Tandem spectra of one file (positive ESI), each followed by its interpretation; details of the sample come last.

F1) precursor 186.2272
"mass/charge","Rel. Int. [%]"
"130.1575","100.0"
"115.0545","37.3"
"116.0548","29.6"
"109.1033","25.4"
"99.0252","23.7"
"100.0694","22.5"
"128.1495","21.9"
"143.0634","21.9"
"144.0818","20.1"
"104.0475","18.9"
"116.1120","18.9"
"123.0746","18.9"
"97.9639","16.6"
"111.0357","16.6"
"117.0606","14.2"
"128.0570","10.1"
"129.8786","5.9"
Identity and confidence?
No annotation. Eluted at 618 s.

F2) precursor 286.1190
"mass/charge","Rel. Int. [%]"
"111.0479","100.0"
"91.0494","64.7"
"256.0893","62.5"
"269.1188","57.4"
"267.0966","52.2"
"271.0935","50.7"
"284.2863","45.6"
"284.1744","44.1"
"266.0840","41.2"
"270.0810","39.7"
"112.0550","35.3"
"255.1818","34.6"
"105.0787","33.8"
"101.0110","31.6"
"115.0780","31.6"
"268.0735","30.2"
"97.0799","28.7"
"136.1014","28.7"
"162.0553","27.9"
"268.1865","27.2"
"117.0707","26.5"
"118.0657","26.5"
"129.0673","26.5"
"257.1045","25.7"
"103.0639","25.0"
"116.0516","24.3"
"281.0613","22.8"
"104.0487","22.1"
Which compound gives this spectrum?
By mass alone: 118.0657 C8H8N+, 117.0707 C9H9+. Eluted at 619 s.

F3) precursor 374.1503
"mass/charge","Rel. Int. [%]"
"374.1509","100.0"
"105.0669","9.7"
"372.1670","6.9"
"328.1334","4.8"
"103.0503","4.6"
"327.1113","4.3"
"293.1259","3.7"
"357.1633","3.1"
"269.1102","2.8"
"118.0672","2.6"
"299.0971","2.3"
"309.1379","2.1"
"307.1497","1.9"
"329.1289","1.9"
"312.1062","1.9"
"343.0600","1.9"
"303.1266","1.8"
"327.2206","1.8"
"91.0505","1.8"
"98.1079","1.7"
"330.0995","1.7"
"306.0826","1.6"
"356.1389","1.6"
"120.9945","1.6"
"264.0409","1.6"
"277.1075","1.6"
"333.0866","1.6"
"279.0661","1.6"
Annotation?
Precursor loses H2O to 356.1389, CH3NO to 329.1289. Eluted at 624 s.

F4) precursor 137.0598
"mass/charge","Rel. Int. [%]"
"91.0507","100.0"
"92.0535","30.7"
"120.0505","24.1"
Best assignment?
Ion C8H9O2+, likely [M+H]+ of C8H8O2; structure open. Eluted at 630 s.

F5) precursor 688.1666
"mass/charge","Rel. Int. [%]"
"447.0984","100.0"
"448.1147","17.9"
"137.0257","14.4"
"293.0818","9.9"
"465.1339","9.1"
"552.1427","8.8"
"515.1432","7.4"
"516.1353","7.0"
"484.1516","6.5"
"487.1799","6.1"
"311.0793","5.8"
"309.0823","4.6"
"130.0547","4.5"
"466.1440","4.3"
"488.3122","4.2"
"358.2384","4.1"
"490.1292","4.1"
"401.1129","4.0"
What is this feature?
Tentative composition C30H30N3O16+. Eluted at 630 s.

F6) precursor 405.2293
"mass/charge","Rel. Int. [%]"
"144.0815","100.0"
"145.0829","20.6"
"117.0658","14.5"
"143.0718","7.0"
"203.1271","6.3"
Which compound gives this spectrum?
Tentative composition C24H29N4O2+. Confidence 0.86. Eluted at 632 s.
Peaks: 144.0815: C10H10N+ | 117.0658: C4H9N2O2+
Chance of each structure for C12H14N2O [2M+H]+: N-Acetyltryptamine, CC(=O)NCCc1c[nH]c2ccccc12 (30%) | other (70%)

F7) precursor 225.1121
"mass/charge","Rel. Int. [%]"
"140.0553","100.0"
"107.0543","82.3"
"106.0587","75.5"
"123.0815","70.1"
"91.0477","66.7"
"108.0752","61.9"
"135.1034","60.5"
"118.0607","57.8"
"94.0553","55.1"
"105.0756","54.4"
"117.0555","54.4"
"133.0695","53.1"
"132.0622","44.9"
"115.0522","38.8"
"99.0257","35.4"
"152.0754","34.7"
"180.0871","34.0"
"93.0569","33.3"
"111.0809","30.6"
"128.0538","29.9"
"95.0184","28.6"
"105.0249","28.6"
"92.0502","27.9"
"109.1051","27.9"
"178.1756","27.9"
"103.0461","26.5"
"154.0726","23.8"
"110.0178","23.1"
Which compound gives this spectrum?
By mass alone: 123.0815 C8H11O+, 117.0555 C5H9O3+. Eluted at 633 s.

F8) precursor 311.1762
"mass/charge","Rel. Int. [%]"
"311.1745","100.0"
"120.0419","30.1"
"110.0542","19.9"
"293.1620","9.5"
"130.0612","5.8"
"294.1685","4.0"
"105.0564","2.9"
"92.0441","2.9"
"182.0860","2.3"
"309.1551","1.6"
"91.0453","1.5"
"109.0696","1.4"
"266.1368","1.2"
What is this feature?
Ion C19H23N2O2+, likely [M+H]+ of C19H22N2O2; structure open. Eluted at 633 s.

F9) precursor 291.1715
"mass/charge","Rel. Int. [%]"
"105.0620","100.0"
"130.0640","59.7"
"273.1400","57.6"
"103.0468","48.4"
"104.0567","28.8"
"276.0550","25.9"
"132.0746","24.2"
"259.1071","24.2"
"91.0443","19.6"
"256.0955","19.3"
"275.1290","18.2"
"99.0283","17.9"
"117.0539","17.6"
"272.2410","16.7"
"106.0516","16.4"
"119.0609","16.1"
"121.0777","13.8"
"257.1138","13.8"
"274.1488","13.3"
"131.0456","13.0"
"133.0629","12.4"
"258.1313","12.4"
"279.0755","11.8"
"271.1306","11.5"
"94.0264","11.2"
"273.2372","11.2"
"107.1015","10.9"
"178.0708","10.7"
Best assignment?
Tentative composition C16H23N2O3+. Some main peaks are unassigned, so the spectrum may be mixed. Eluted at 635 s.

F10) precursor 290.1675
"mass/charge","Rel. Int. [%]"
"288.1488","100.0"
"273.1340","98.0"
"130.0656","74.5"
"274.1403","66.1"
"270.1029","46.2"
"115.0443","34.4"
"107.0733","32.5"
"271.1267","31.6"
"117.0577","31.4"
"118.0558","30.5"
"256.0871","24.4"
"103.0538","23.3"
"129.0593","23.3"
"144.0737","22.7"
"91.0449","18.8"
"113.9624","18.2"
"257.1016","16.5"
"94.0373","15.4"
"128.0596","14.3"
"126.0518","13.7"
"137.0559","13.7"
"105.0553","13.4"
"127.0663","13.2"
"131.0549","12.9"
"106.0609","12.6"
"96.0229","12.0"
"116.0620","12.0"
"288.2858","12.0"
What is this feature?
By mass alone: 130.0656 C9H8N+, 105.0553 C4H9O3+, 103.0538 C8H7+. Commonly read as 130.0656 (indole methylene), though other structures fit. Eluted at 639 s.

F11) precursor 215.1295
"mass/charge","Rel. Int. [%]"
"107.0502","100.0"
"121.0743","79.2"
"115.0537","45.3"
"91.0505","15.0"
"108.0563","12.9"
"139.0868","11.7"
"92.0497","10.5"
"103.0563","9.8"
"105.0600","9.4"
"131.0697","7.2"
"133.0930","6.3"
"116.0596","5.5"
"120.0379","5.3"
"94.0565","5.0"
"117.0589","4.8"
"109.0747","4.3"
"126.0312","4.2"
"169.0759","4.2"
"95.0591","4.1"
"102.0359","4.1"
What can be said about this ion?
By mass alone: 92.0497 C6H6N+. Eluted at 641 s.

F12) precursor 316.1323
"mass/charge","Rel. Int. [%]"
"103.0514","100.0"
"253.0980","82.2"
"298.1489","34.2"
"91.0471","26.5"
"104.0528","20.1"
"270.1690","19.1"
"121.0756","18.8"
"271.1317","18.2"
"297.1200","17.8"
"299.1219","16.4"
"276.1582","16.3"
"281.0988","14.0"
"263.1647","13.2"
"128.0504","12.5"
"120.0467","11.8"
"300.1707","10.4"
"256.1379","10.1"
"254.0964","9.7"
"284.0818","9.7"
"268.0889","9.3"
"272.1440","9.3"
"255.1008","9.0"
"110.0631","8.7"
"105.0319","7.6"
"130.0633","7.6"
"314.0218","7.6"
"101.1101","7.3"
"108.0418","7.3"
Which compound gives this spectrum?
By mass alone: 128.0504 C9H6N+, 121.0756 C7H9N2+. Eluted at 645 s.

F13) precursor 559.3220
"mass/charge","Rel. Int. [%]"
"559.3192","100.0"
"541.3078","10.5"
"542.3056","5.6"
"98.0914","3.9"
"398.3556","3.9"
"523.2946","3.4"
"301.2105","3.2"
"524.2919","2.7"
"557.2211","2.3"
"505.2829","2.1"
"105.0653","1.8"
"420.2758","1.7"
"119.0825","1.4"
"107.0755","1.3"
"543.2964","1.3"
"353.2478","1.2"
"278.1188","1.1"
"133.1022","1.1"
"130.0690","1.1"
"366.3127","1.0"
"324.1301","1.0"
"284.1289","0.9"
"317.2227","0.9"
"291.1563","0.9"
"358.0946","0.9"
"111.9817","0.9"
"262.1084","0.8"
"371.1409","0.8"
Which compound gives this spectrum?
By mass alone: 133.1022 C10H13+, 105.0653 C3H9N2O2+. Eluted at 648 s.

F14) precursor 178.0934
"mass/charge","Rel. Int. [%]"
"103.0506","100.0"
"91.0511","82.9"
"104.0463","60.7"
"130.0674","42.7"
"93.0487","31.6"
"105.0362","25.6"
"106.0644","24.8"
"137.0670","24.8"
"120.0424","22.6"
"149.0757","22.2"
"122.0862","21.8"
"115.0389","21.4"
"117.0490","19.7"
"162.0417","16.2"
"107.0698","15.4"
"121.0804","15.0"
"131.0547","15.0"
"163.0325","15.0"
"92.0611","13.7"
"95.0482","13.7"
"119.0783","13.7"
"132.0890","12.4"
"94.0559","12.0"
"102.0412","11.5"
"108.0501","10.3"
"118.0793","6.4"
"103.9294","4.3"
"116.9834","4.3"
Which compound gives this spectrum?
By mass alone: 107.0698 C4H11O3+. Eluted at 650 s.

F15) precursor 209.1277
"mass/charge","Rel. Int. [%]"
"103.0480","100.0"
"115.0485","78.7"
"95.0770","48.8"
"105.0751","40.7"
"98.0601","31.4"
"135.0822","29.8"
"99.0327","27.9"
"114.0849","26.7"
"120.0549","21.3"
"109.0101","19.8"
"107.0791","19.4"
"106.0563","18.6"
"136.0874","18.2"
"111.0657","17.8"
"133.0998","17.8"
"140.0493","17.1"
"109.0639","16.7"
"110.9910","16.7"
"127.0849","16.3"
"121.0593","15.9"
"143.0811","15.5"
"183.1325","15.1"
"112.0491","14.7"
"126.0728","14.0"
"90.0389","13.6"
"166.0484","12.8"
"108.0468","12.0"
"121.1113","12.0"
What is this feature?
By mass alone: 143.0811 C6H11N2O2+. Eluted at 653 s.

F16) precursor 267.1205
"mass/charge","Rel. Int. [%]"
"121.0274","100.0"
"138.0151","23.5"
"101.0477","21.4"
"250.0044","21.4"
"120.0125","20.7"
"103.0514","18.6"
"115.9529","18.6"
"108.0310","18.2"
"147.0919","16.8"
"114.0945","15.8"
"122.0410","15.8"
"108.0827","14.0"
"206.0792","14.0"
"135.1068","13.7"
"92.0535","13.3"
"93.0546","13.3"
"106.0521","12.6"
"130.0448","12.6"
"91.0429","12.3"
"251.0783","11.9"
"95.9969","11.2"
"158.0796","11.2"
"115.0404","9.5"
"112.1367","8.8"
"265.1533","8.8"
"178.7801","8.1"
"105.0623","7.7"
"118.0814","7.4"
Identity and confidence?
By mass alone: 147.0919 C9H11N2+, 93.0546 C3H9O3+. Eluted at 653 s.

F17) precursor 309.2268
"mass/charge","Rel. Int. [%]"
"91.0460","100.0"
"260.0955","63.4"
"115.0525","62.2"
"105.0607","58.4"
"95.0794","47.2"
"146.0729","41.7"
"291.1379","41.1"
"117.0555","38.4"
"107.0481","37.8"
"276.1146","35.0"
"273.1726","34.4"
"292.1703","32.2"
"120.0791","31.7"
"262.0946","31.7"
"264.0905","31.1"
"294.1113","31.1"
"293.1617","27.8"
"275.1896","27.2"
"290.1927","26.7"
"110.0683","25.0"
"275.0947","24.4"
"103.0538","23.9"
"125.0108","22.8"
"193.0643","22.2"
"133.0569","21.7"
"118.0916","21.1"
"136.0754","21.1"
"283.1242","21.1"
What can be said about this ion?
By mass alone: 103.0538 C8H7+. Eluted at 654 s.

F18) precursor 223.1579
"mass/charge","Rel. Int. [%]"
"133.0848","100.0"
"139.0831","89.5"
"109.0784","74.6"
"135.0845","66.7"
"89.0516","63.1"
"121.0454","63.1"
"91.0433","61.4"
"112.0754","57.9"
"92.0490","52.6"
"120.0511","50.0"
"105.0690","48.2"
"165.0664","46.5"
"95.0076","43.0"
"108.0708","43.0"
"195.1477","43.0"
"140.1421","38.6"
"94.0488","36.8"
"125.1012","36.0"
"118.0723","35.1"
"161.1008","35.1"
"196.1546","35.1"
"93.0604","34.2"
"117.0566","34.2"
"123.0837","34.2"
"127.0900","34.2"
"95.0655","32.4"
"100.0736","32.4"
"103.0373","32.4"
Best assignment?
Unknown. Eluted at 656 s.

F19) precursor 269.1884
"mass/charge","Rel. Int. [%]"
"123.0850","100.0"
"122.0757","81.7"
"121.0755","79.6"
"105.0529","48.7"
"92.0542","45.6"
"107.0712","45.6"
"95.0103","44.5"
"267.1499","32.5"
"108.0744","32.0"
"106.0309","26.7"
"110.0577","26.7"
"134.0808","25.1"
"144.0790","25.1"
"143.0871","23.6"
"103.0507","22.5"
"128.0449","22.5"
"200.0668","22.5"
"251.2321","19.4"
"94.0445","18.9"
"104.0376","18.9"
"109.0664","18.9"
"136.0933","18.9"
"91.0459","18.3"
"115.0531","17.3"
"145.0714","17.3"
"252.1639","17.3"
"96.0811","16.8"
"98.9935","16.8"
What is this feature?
By mass alone: 107.0712 C4H11O3+. Eluted at 659 s.

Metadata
Listed for the study as a whole: Salinispora, Pseudomonas stutzeri, Pseudomonas plecoglossicida, Bacillus velezensis
Instrument: micrOTOF-Q II
Preparation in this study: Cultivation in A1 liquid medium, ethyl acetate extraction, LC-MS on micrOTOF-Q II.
This injection: extract: ethyl acetate; medium: A1 liquid medium; material: culture extract
Study: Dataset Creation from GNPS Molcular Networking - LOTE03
